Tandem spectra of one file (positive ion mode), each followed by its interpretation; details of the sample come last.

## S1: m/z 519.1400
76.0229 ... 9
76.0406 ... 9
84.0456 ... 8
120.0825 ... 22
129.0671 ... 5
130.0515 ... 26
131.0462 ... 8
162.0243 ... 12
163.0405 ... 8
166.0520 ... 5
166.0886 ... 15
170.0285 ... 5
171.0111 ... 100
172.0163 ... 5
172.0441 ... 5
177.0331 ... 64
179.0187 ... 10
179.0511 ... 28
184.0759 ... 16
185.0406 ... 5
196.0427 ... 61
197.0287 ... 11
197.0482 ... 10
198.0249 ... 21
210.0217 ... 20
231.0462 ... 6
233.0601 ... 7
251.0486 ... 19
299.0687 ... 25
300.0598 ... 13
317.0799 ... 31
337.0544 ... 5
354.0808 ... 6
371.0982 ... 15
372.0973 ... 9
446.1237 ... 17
Ion C19H27N4O11S+, likely [M+H]+ of C19H26N4O11S; structure open. Retention time: 37 s.
Assigned peaks: 446.1237 = C17H24N3O9S+ (loss of C2H3NO2); 372.0973 = C12H22NO10S+; 354.0808 = C7H20N3O11S+; 337.0544 = C7H17N2O11S+; 317.0799 = C12H17N2O6S+; 300.0598 = C11H12N2O8+•; 231.0462 = C4H11N2O9+; 210.0217 = C9H8NO3S+; 198.0249 = C4H8NO8+; 197.0287 = C5H9O8+; 196.0427 = C9H10NO2S+; 185.0406 = C3H9N2O7+; 179.0511 = C8H9N3S+•; 179.0187 = C5H7O7+; 171.0111 = C7H7O3S+; 162.0243 = C8H6N2S+•; 131.0462 = C4H7N2O3+; 129.0671 = C5H9N2O2+

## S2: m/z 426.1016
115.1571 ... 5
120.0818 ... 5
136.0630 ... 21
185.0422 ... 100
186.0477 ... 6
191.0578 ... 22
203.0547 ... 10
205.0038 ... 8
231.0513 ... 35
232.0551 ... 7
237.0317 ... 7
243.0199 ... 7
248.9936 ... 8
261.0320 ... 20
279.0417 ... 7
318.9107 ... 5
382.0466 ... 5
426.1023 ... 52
Ion C16H21NNaO11+, likely [M+Na]+ of C16H21NO11; structure open. A better scan would help confirm this. Retention time: 38 s.
Assigned peaks: 426.1023 = C16H21NNaO11+ precursor; 231.0513 = C9H11O7+; 203.0547 = C8H11O6+; 191.0578 = C10H9NO3+•; 185.0422 = C6H10NaO5+; 120.0818 = C8H10N+
Structure candidates for C16H21NO11 [M+Na]+, most likely first: COc1ccc2c(c1OC)OC(OC1OC(CO)C(O)C(O)C1O)C(=O)N2O, p=0.38; COc1ccc2c(c1)OC(O)(C1(O)C(O)OC(CO)C(O)C1O)C(=O)N2OC, p=0.04; COc1cc2c(cc1OC)N(O)C(=O)C(OC1OC(CO)C(O)C(O)C1O)O2 (in silico), p=0.03; COc1c(CO)ccc2c1OC(OC1OC(CO)C(O)C(O)C1O)C(=O)N2O, p=0.03; something else, p=0.52

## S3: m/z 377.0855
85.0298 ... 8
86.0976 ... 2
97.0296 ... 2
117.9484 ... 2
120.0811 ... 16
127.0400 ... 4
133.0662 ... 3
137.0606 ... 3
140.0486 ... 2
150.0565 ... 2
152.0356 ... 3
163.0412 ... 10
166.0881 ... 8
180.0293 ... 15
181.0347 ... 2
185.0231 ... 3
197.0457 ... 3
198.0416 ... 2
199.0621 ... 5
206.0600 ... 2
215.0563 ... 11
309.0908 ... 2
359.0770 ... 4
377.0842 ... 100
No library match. No confident formula. Small ions: 137.0606 C8H9O2+, 127.0400 C6H7O3+, 120.0811 C8H10N+. Possible markers: 120.0811 (phenylalanine immonium). Retention time: 38 s.

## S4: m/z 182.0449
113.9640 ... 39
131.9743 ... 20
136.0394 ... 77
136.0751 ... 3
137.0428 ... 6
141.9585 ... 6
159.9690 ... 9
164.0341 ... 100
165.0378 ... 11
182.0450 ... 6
[M+H]+ of C8H7NO4, probably DIBOA, O=C1C(O)Oc2ccccc2N1O. Retention time: 39 s.
Assigned peaks: 182.0450 = C8H8NO4+ precursor; 164.0341 = C8H6NO3+ (loss of H2O); 136.0394 = C7H6NO2+ (loss of CH2O2)
Structure candidates for C8H7NO4 [M+H]+, most likely first: DIBOA, O=C1C(O)Oc2ccccc2N1O, p=0.76; O=C1Nc2ccc(O)cc2OC1O, p=0.04; something else, p=0.20

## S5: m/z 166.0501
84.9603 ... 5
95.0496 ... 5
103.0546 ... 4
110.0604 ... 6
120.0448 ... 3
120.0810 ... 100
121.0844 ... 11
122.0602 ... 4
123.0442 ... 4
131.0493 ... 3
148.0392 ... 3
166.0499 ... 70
Tentative composition C8H8NO3+. A better scan would help confirm this. Much of the strong signal is not assigned to this ion. Retention time: 40 s.

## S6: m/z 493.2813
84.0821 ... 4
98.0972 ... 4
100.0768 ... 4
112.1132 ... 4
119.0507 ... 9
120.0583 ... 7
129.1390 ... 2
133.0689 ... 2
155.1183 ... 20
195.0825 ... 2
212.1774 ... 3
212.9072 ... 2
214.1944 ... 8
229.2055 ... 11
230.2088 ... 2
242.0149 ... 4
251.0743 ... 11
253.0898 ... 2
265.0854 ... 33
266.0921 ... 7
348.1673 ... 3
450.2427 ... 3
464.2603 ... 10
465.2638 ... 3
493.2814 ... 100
Tentatively O=C1C2c3cc(ccc3OC2c2ccc(O)cc2)C2CC(O)=NCCCN1CCCCNCCCN2 or a related isomer (C28H36N4O4, [M+H]+). A better scan would help confirm this. Retention time: 41 s.
Assigned peaks: 493.2814 = C28H37N4O4+ precursor; 266.0921 = C15H12N3O2+; 155.1183 = C8H15N2O+; 129.1390 = C7H17N2+; 112.1132 = C7H14N+; 100.0768 = C5H10NO+; 98.0972 = C6H12N+
Structure candidates for C28H36N4O4 [M+H]+, most likely first: O=C1C2c3cc(ccc3OC2c2ccc(O)cc2)C2CC(O)=NCCCN1CCCCNCCCN2, p=0.30; O=C1CC2NCCCCNCCCN(CCCN1)C(=O)C1c3cc2ccc3OC1c1ccc(O)cc1, p=0.07; O=C1CC2NCCCNCCCCN(CCCN1)C(=O)C=Cc1ccc(O)c(c1)Oc1ccc2cc1, p=0.06; O=C1CC2NCCCNCCCCN(CCCN1)C(=O)C1c3c(cccc32)OC1c1ccc(O)cc1, p=0.05; something else, p=0.52

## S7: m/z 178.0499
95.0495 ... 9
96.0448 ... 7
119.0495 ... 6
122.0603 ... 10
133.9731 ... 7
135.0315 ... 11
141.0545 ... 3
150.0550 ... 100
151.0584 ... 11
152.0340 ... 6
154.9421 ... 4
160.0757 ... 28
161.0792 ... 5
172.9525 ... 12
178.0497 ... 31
Ion C9H8NO3+, likely [M+H]+ of C9H7NO3; structure open. Retention time: 42 s.
Assigned peaks: 178.0497 = C9H8NO3+ precursor; 152.0340 = C7H6NO3+ (loss of C2H2); 150.0550 = C8H8NO2+ (loss of CO); 135.0315 = C7H5NO2+•; 122.0603 = C7H8NO+ (loss of C2O2); 119.0495 = C8H7O+ (loss of CHNO2); 96.0448 = C5H6NO+ (loss of C4H2O2); 95.0495 = C6H7O+ (loss of C3HNO2)
Structure candidates for C9H7NO3 [M+H]+, most likely first: 5-Methoxyisatin, COc1ccc2c(c1)C(=O)C(=O)N2, p=0.18; something else, p=0.82

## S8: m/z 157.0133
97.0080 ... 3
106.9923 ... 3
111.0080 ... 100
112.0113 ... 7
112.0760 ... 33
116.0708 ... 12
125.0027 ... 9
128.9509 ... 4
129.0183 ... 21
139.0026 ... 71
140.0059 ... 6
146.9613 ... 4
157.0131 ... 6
The ion is C6H5O5+. A better scan would help confirm this. Retention time: 42 s.
Assigned peaks: 157.0131 = C6H5O5+ precursor; 129.0183 = C5H5O4+ (loss of CO); 111.0080 = C5H3O3+ (loss of CH2O2)
Structure candidates, most likely first: Citric acid, O=C(O)CC(O)(CC(=O)O)C(=O)O as [M+H-2H2O]+, p=0.30; 2-(2,5-dioxofuran-3-yl)acetic acid, O=C(O)CC1=CC(=O)OC1=O as [M+H]+, p=0.15; 2,6-dioxo-3H-pyran-5-carboxylic acid, O=C1CC=C(C(=O)O)C(=O)O1 as [M+H]+, p=0.08; O=C1C=C(C(=O)O)CC(=O)O1 as [M+H]+, p=0.07; 2-(3-hydroxy-5-oxofuran-2-ylidene)acetic acid, O=C(O)C=C1OC(=O)C=C1O as [M+H]+, p=0.03; something else, p=0.37

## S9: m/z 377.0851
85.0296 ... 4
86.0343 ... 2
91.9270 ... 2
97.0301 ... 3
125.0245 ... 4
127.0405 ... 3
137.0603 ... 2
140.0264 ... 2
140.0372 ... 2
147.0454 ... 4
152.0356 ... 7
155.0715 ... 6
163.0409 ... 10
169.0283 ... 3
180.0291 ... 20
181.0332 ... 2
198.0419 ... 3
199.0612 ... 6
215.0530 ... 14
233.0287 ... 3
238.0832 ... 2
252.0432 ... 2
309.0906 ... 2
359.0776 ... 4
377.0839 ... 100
Tentative composition C16H18NaO9+. Retention time: 44 s.

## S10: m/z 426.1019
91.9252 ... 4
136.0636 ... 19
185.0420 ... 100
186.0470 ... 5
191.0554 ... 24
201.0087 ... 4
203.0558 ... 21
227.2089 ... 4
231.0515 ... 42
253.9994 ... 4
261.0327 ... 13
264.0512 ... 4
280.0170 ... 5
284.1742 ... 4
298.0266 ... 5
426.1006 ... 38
Ion C16H21NNaO11+, likely [M+Na]+ of C16H21NO11; structure open. A better scan would help confirm this. Retention time: 44 s.
Assigned peaks: 426.1006 = C16H21NNaO11+ precursor; 264.0512 = C12H10NO6+; 231.0515 = C9H11O7+; 203.0558 = C8H11O6+; 191.0554 = C7H11O6+; 185.0420 = C6H10NaO5+
Structure candidates for C16H21NO11 [M+Na]+, most likely first: COc1ccc2c(c1OC)OC(OC1OC(CO)C(O)C(O)C1O)C(=O)N2O, p=0.38; COc1ccc2c(c1)OC(O)(C1(O)C(O)OC(CO)C(O)C1O)C(=O)N2OC, p=0.04; COc1cc2c(cc1OC)N(O)C(=O)C(OC1OC(CO)C(O)C(O)C1O)O2 (in silico), p=0.03; COc1c(CO)ccc2c1OC(OC1OC(CO)C(O)C(O)C1O)C(=O)N2O, p=0.03; something else, p=0.52

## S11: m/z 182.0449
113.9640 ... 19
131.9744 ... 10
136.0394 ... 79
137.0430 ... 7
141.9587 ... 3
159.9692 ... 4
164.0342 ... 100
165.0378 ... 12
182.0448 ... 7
[M+H]+ of C8H7NO4, probably DIBOA, O=C1C(O)Oc2ccccc2N1O. Retention time: 45 s.
Assigned peaks: 182.0448 = C8H8NO4+ precursor; 164.0342 = C8H6NO3+ (loss of H2O); 136.0394 = C7H6NO2+ (loss of CH2O2)
Structure candidates for C8H7NO4 [M+H]+, most likely first: DIBOA, O=C1C(O)Oc2ccccc2N1O, p=0.76; O=C1Nc2ccc(O)cc2OC1O, p=0.04; something else, p=0.20

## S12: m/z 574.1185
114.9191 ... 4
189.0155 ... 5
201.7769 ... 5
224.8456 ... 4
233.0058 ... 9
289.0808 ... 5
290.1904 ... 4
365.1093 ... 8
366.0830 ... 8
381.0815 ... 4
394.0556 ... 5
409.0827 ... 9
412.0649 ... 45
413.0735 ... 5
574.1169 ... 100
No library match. Ranked ion formulas (unconfirmed): C18H30N3O14P2+ (score 0.22, explains 84%). Neutral losses: C6H10O5 to 412.0649, C6H12O6 to 394.0556. Retention time: 45 s.

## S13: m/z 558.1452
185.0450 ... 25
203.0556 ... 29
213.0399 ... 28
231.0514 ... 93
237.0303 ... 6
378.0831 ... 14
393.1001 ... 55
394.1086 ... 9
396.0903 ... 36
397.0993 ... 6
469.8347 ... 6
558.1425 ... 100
Ion C21H29NNaO15+, likely [M+Na]+ of C21H29NO15; structure open. Retention time: 47 s.
Assigned peaks: 558.1425 = C21H29NNaO15+ precursor; 397.0993 = C14H21O13+; 396.0903 = C15H19NNaO10+; 393.1001 = C13H22NaO12+; 231.0514 = C9H11O7+; 213.0399 = C9H9O6+; 203.0556 = C8H11O6+; 185.0450 = C8H9O5+

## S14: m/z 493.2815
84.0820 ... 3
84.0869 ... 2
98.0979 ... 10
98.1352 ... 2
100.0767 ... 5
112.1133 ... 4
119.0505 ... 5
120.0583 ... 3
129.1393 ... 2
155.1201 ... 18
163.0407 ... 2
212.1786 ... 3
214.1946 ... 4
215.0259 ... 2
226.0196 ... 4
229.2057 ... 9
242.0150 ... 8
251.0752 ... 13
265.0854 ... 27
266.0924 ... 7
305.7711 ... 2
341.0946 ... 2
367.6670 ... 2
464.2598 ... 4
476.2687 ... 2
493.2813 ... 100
The ion is C28H37N4O4+. A better scan would help confirm this. Retention time: 47 s.

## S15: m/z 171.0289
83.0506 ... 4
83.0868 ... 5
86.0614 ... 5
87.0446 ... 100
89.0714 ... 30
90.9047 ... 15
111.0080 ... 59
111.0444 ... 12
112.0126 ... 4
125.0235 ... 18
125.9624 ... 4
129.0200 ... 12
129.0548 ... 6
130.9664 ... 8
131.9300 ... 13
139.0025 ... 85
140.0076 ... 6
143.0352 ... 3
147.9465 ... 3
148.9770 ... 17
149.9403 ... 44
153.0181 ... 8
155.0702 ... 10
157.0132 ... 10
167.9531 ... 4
Ion C7H7O5+, likely [M+H]+ of C7H6O5; structure open. Retention time: 48 s.
Assigned peaks: 157.0132 = C6H5O5+ (loss of CH2); 153.0181 = C7H5O4+ (loss of H2O); 125.0235 = C6H5O3+ (loss of CH2O2); 111.0080 = C5H3O3+ (loss of C2H4O2); 87.0446 = C4H7O2+ (loss of C3O3)

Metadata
Organism or sample type: Zea mays
MS platform: Q-Exactive
Study design: Untargeted LC-MS/MS metabolomics of maize plants, with healthy and infected groups and a set of tissue-type samples. The design appears to compare healthy with infected plants.
Sample: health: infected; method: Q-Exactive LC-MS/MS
Title: 3D-Maize I
Keywords: Maize, Metabolomics, LC-MS/MS
Accession: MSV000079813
